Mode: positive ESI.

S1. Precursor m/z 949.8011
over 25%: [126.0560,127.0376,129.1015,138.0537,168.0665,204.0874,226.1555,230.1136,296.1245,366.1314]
Low-mass fragments fit 126.0560 C6H8NO2+. tR 328 s.

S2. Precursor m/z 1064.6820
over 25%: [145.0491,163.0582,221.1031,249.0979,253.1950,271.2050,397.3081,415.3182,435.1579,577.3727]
No confident match or formula. tR 341 s.

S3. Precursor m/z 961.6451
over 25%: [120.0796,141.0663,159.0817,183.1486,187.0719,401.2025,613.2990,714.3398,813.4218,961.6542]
Not annotated. tR 346 s.

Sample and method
Organism: Solanum tuberosum
MS platform: maXis Impact
Sample: material: potato tuber; flesh color: White; strain: Atlantic; method: C18 reversed-phase, positive polarity, maXis Impact; treatment: Fries
Study: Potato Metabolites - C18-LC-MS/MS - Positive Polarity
